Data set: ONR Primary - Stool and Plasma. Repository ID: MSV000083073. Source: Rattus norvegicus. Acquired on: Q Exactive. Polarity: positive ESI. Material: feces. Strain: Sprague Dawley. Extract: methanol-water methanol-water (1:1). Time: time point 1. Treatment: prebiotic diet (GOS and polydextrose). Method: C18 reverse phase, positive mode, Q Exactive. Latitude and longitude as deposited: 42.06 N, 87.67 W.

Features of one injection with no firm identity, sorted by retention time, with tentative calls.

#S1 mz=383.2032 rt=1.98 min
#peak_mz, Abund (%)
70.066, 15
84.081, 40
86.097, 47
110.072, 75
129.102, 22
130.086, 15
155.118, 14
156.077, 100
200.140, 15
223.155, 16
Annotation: Tentative composition C16H27N6O5+. Class: Polypeptides.
Chance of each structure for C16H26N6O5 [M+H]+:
CCC(C)C(NC(=O)C(N)CC(N)=O)C(=O)NC(Cc1cnc[nH]1)C(=O)O: 0.20
CC(C)CC(NC(=O)C(N)CC(N)=O)C(=O)NC(Cc1cnc[nH]1)C(=O)O: 0.06
other: 0.74
Fragment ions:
70.066: C4H8N+
84.081: C5H10N+
86.097: C5H12N+
110.072: C5H8N3+
129.102: C6H13N2O+
130.086: C6H12NO2+
155.118: C8H15N2O+
156.077: C6H10N3O2+
200.140: C9H18N3O2+

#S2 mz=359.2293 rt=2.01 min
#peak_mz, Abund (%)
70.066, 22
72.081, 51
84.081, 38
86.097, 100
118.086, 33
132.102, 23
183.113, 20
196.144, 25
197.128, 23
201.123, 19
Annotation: [M+H]+ of C16H30N4O5; a weak lead is Gln-Val-Leu, CC(C)CC(NC(=O)C(NC(=O)C(N)CCC(N)=O)C(C)C)C(=O)O or something close to it.
Chance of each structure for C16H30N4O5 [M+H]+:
Gln-Val-Leu, CC(C)CC(NC(=O)C(NC(=O)C(N)CCC(N)=O)C(C)C)C(=O)O: 0.32
Gln-Val-Ile, CCC(C)C(NC(=O)C(NC(=O)C(N)CCC(N)=O)C(C)C)C(=O)O: 0.12
other: 0.56
Fragment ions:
70.066: C4H8N+
72.081: C4H10N+
84.081: C5H10N+
86.097: C5H12N+
118.086: C5H12NO2+
132.102: C6H14NO2+
183.113: C9H15N2O2+
196.144: C10H18N3O+
197.128: C10H17N2O2+
201.123: C9H17N2O3+

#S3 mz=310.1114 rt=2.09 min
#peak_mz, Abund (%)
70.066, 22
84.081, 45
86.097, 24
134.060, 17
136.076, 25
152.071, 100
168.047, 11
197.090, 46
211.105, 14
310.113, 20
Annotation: Low-mass fragments fit 136.076 C8H10NO+, 86.097 C5H12N+, 84.081 C5H10N+, 70.066 C4H8N+. Often a marker: 136.076 (tyrosine immonium), 86.097 (leucine or isoleucine immonium), 84.081 (lysine or pipecolate immonium); isomers are possible. No confident formula. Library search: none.

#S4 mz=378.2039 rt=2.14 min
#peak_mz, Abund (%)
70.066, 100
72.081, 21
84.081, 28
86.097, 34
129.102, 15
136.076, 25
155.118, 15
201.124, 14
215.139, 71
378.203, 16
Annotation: Ion C19H28N3O5+, likely [M+H]+ of C19H27N3O5; structure open.
Fragment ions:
70.066: C4H8N+
72.081: C4H10N+
84.081: C5H10N+
86.097: C5H12N+
129.102: C6H13N2O+
136.076: C8H10NO+
155.118: C8H15N2O+
201.124: C9H17N2O3+
215.139: C10H19N2O3+
378.203: precursor

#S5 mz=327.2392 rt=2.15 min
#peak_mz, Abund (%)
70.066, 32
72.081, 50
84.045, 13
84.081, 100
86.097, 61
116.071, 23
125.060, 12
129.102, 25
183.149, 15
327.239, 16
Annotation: Low-mass fragments fit 129.102 C6H13N2O+, 116.071 C5H10NO2+, 86.097 C5H12N+, 84.081 C5H10N+, 84.045 C4H6NO+, 72.081 C4H10N+, 70.066 C4H8N+. Often a marker: 86.097 (leucine or isoleucine immonium), 84.081 (lysine or pipecolate immonium), 70.066 (proline immonium); isomers are possible. Ranked ion formulas (unconfirmed): C16H31N4O3+ (97% of fragment height). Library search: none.

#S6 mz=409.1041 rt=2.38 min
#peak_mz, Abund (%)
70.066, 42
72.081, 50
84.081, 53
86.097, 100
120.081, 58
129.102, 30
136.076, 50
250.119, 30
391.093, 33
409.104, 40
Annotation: Losses from the precursor: H2O to 391.093. Low-mass fragments fit 129.102 C6H13N2O+, 120.081 C8H10N+, 86.097 C5H12N+, 84.081 C5H10N+, 72.081 C4H10N+, 70.066 C4H8N+. Often a marker: 120.081 (phenylalanine immonium), 86.097 (leucine or isoleucine immonium), 84.081 (lysine or pipecolate immonium); isomers are possible. Ranked ion formulas (unconfirmed): C16H22N2NaO7S+ (97% of fragment height). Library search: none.

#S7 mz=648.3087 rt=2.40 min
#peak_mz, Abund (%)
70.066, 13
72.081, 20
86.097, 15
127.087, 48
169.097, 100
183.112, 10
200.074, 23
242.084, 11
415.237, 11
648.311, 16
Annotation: Low-mass fragments fit 127.087 C6H11N2O+, 86.097 C5H12N+, 72.081 C4H10N+, 70.066 C4H8N+. No confident formula. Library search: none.

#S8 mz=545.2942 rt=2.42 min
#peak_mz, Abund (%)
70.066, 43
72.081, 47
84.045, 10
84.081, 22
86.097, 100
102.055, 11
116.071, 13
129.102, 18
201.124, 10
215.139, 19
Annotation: Low-mass fragments fit 129.102 C6H13N2O+, 116.071 C5H10NO2+, 102.055 C4H8NO2+, 86.097 C5H12N+, 84.081 C5H10N+, 84.045 C4H6NO+, 72.081 C4H10N+, 70.066 C4H8N+. Often a marker: 86.097 (leucine or isoleucine immonium), 84.081 (lysine or pipecolate immonium), 70.066 (proline immonium); isomers are possible. No confident formula. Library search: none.
